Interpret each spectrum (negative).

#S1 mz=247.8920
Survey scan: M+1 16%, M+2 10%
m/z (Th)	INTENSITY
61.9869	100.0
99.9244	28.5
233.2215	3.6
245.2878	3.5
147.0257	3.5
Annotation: Reads as inorganic or metal-containing ion. Confidence 0.65. Retention time: 717 s. Collision energy 60.

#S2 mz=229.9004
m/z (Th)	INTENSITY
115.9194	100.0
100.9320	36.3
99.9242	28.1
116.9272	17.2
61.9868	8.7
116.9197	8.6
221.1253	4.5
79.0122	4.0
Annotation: Reads as inorganic or metal-containing ion. Confidence 0.80. Retention time: 736 s. Collision energy 60.

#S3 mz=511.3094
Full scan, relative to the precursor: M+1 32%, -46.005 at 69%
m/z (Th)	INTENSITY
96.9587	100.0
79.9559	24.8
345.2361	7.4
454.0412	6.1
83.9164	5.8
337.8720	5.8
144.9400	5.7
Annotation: Tentative composition C28H47O6S-. Retention time: 732 s. Collision energy 60.

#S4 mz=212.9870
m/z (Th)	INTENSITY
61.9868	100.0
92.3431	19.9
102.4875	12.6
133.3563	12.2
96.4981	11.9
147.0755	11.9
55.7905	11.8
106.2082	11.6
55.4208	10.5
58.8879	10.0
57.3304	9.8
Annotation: Reads as inorganic or metal-containing ion. A better scan would help confirm this. Confidence 0.78. Retention time: 749 s. Collision energy 60.

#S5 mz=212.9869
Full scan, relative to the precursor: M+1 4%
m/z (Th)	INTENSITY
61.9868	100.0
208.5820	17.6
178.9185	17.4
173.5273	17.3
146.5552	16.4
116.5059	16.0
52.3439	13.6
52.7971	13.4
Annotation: Reads as inorganic or metal-containing ion. A better scan would help confirm this. Confidence 0.78. Retention time: 734 s. Collision energy 60.

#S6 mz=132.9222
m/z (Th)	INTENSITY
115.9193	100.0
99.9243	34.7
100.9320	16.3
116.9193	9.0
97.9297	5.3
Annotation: Reads as inorganic or metal-containing ion. Confidence 0.80. Retention time: 723 s. Collision energy 60.

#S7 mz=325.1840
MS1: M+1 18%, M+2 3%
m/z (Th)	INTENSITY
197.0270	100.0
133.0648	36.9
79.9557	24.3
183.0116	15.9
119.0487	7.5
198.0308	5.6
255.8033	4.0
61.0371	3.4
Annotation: Tentative composition C18H29O3S-. A better scan would help confirm this. Retention time: 753 s. Collision energy 60.

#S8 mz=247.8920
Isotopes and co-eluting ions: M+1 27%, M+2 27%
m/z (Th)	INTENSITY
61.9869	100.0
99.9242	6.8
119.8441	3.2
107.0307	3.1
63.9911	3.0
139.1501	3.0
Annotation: Reads as inorganic or metal-containing ion. Confidence 0.80. Retention time: 743 s. Collision energy 60.

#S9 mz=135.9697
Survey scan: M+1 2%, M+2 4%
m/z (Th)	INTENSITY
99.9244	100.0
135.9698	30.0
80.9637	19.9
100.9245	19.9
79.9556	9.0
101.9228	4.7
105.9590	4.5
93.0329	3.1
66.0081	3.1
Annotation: Reads as inorganic or metal-containing ion. Confidence 0.80. Retention time: 721 s. Collision energy 60.

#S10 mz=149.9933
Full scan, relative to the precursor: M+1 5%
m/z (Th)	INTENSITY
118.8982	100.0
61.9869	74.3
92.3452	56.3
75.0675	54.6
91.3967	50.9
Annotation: Reads as inorganic or metal-containing ion. Confidence 0.80. Retention time: 736 s. Collision energy 60.

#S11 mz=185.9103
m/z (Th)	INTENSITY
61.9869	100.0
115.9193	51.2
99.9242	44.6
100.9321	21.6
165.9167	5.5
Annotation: Reads as inorganic or metal-containing ion. Confidence 0.80. Retention time: 749 s. Collision energy 60.

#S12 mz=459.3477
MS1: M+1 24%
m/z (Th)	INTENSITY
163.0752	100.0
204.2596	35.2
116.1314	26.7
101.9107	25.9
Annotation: Tentative composition C29H47O4-. Retention time: 728 s. Collision energy 60.

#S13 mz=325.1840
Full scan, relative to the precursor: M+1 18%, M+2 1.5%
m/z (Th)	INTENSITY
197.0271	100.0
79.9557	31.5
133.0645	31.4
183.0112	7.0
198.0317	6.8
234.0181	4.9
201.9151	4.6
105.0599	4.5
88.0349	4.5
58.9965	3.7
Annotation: Tentative composition C18H29O3S-. A better scan would help confirm this. Retention time: 728 s. Collision energy 60.

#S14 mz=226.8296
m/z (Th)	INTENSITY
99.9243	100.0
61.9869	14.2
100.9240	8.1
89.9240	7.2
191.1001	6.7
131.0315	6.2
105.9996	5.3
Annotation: Reads as inorganic or metal-containing ion. Confidence 0.80. Retention time: 730 s. Collision energy 60.

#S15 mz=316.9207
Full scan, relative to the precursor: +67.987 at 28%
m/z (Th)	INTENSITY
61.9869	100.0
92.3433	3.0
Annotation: Tentative composition C7H8ClO6P2S-. Much of the strong signal is not assigned to this ion. Retention time: 736 s. Collision energy 60.

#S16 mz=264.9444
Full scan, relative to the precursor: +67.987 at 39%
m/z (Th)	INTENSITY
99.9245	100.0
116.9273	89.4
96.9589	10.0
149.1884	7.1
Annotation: Reads as inorganic or metal-containing ion. Confidence 0.80. Retention time: 738 s. Collision energy 60.

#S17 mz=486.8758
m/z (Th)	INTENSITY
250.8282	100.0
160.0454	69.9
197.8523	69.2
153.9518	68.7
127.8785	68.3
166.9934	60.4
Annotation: Reads as inorganic or metal-containing ion. Confidence 0.65. Retention time: 725 s. Collision energy 60.

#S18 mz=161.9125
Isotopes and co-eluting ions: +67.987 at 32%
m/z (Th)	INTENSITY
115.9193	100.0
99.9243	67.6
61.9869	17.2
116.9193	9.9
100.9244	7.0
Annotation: Reads as inorganic or metal-containing ion. Confidence 0.80. Retention time: 747 s. Collision energy 60.

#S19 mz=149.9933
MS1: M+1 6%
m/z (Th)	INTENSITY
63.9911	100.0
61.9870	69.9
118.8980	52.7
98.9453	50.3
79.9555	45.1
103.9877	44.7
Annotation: Reads as inorganic or metal-containing ion. A better scan would help confirm this. Confidence 0.78. Retention time: 723 s. Collision energy 60.

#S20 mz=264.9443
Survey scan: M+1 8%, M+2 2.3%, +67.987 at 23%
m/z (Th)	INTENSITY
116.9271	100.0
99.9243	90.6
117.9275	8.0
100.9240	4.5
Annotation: Reads as inorganic or metal-containing ion. Confidence 0.80. Retention time: 712 s. Collision energy 60.

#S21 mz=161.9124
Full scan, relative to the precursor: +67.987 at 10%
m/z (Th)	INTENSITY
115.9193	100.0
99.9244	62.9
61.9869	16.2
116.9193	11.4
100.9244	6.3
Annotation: Reads as inorganic or metal-containing ion. Confidence 0.80. Retention time: 721 s. Collision energy 60.

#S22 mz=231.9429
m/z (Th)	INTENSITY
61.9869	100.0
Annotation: Reads as inorganic or metal-containing ion. Confidence 0.65. Retention time: 711 s. Collision energy 60.

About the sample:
Organism or sample type: Rattus norvegicus
Mass spectrometer: Thermo Q Exactive Orbitrap
Preparation in this study: Feces (100 mg) extracted with 75% methanol, sonicated, centrifuged and filtered; reversed-phase UPLC HSS T3 column, Thermo Q Exactive Orbitrap.
Dose: 100 mg/kg body weight
Material: feces
Time: 2 weeks
Health: CCl4-induced liver fibrosis
Sample metadata: concentration: 100 mg/kg (body weight)
Title: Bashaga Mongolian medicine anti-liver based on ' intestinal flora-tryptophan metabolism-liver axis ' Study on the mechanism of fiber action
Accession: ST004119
